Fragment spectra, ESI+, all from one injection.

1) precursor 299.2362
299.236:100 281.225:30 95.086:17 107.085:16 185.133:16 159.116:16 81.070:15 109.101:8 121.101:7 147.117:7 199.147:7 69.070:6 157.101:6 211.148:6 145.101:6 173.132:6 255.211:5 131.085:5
Composition C21H31O+; not identified further. Likely class: Steroids and steroid derivatives. Eluted at 319 s.
Peak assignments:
  69.070 C5H9+
  81.070 C6H9+
  95.086 C7H11+
  107.085 C8H11+ (C13H20O lost)
  109.101 C8H13+ (C13H18O lost)
  121.101 C9H13+ (C12H18O lost)
  131.085 C10H11+ (C11H20O lost)
  145.101 C11H13+ (C10H18O lost)
  147.117 C11H15+ (C10H16O lost)
  157.101 C12H13+ (C9H18O lost)
  159.116 C12H15+ (C9H16O lost)
  173.132 C13H17+ (C8H14O lost)
  185.133 C14H17+ (C7H14O lost)
  199.147 C15H19+ (C6H12O lost)
  211.148 C16H19+ (C5H12O lost)
  255.211 C19H27+ (C2H4O lost)
  299.236 precursor
Chance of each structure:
  pregnenolone, CC(=O)C1CCC2C3CC=C4CC(O)CCC4(C)C3CCC12C as [M+H-H2O]+, p=0.19
  CC(=O)C1(O)CCC2C3CCC4CCC=CC4(C)C3CCC21C as [M+H-H2O]+, p=0.06
  CC(=O)C1(O)CCC2C3CCC4CC(O)CCC4(C)C3CCC21C as [M+H-2H2O]+, p=0.04
  not listed, p=0.71

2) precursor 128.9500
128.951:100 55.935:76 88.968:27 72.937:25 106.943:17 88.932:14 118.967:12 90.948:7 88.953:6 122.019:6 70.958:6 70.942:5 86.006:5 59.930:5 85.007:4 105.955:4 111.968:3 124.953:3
Likely inorganic or metal-containing ion. Eluted at 322 s.

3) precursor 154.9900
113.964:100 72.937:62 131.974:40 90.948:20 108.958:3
Likely inorganic or metal-containing ion. Eluted at 325 s.

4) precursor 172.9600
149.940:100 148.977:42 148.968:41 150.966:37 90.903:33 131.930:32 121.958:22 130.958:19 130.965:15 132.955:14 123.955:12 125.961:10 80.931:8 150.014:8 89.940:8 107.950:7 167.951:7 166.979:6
Likely inorganic or metal-containing ion. Eluted at 330 s.

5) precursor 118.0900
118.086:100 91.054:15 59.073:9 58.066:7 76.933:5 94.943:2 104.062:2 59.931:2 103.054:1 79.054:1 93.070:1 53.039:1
Formula: undetermined. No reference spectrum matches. Eluted at 332 s.

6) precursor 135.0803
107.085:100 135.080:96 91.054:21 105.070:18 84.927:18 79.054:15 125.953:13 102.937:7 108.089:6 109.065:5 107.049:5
C9H11O+; most likely C9H10O as [M+H]+. No structure assigned. Likely class: Benzene and substituted derivatives. Eluted at 333 s.
Peak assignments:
  79.054 C6H7+ (C3H4O lost)
  91.054 C7H7+ (C2H4O lost)
  105.070 C8H9+ (CH2O lost)
  107.049 C7H7O+ (C2H4 lost)
  107.085 C8H11+ (CO lost)
  109.065 C7H9O+ (C2H2 lost)
  135.080 precursor
Chance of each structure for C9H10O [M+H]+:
  3,4-Dimethylbenzaldehyde, Cc1ccc(C=O)cc1C, p=0.15
  2,4-Dimethylbenzaldehyde, Cc1ccc(C=O)c(C)c1, p=0.07
  3,5-Dimethylbenzaldehyde, Cc1cc(C)cc(C=O)c1, p=0.04
  not listed, p=0.74

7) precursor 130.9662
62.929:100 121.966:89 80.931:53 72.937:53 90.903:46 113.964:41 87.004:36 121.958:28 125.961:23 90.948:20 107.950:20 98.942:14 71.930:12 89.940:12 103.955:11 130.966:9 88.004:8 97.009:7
Likely inorganic or metal-containing ion. Eluted at 333 s.

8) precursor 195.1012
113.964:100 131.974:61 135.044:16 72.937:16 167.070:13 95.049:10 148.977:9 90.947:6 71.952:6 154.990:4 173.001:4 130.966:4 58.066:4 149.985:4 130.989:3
C11H15O3+; most likely C11H14O3 as [M+H]+. No structure assigned. Much of the strong signal is not assigned to this ion. Eluted at 334 s.

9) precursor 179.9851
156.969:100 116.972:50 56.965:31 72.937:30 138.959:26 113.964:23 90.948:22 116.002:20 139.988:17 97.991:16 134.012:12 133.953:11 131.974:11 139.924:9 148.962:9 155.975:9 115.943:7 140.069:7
Probably not a sample metabolite as such: iron adduct ion, FeC5H6N3O+. Eluted at 336 s.

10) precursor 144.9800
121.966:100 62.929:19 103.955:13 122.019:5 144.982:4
Likely inorganic or metal-containing ion. This scan alone may not settle the call. Eluted at 340 s.

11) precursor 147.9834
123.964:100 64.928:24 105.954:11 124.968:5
Likely inorganic or metal-containing ion. Eluted at 341 s.

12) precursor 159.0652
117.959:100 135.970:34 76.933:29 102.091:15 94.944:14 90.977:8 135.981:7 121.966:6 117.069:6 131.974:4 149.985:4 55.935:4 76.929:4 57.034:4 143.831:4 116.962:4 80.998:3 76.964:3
Likely inorganic or metal-containing ion. Eluted at 342 s.

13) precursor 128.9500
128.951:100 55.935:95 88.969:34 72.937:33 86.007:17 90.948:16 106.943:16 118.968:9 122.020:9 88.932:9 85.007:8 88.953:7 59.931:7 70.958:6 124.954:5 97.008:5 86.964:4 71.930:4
Likely inorganic or metal-containing ion. Eluted at 343 s.

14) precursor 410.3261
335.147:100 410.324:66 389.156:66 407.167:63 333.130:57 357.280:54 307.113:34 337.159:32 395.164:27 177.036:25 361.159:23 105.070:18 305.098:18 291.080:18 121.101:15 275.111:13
Best ion formula, uncertain: C24H44NO4+. Much of the strong signal is not assigned to this ion. Eluted at 345 s.

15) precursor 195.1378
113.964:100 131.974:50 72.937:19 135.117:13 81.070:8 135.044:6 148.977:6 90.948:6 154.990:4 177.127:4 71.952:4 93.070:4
C12H19O2+; most likely C12H18O2 as [M+H]+. No structure assigned. Much of the strong signal is not assigned to this ion. Eluted at 347 s.

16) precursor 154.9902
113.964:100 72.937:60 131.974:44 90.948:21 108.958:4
Likely inorganic or metal-containing ion. Eluted at 348 s.

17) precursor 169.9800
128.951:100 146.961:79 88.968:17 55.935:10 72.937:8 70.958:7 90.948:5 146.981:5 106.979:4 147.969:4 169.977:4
Likely inorganic or metal-containing ion. Eluted at 349 s.

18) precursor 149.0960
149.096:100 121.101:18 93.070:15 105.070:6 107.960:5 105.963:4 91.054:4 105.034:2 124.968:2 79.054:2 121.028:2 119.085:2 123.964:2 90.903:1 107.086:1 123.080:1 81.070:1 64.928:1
C10H13O+; most likely C10H12O as [M+H]+. No structure assigned. Eluted at 350 s.
Peak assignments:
  79.054 C6H7+ (C4H6O lost)
  81.070 C6H9+ (C4H4O lost)
  91.054 C7H7+ (C3H6O lost)
  93.070 C7H9+ (C3H4O lost)
  105.034 C7H5O+ (C3H8 lost)
  105.070 C8H9+ (C2H4O lost)
  107.086 C8H11+ (C2H2O lost)
  119.085 C9H11+ (CH2O lost)
  121.101 C9H13+ (CO lost)
  123.080 C8H11O+ (C2H2 lost)
  149.096 precursor
Chance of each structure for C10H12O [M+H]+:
  Mesitaldehyde, Cc1cc(C)c(C=O)c(C)c1, p=0.11
  Cuminaldehyde, CC(C)c1ccc(C=O)cc1, p=0.03
  2,4,5-trimethylbenzaldehyde, Cc1cc(C)c(C=O)cc1C, p=0.03
  not listed, p=0.83

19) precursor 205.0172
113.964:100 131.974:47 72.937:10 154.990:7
Likely inorganic or metal-containing ion. Eluted at 352 s.

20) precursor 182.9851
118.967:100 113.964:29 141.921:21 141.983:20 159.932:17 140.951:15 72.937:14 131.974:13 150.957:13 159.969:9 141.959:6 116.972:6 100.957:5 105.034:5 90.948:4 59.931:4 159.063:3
Likely inorganic or metal-containing ion. Eluted at 353 s.

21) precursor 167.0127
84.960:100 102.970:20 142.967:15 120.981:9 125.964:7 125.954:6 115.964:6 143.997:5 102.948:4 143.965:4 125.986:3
Likely inorganic or metal-containing ion. Eluted at 356 s.

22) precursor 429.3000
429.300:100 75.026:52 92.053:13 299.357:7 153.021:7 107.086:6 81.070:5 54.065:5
Formula: undetermined. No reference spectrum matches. Eluted at 356 s.

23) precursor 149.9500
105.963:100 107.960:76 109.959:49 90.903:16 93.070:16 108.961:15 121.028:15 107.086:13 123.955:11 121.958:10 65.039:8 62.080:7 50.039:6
Likely inorganic or metal-containing ion. Eluted at 360 s.

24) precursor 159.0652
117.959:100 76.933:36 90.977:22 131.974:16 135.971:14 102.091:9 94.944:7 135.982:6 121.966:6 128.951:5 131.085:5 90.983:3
Likely inorganic or metal-containing ion. Eluted at 365 s.

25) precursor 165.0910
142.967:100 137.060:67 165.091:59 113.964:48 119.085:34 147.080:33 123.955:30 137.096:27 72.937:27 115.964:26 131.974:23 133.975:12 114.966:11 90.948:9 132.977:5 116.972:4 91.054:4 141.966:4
C10H13O2+; most likely C10H12O2 as [M+H]+. No structure assigned. Much of the strong signal is not assigned to this ion. Eluted at 367 s.

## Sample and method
Species: Rattus
Mass spectrometer: Q Exactive
Preparation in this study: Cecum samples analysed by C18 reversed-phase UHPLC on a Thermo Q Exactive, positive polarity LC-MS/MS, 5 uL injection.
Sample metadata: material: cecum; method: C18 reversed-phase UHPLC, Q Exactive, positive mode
Dataset: SEED - Rat Cecum
Tags: SEED, CMI, rat, cecum
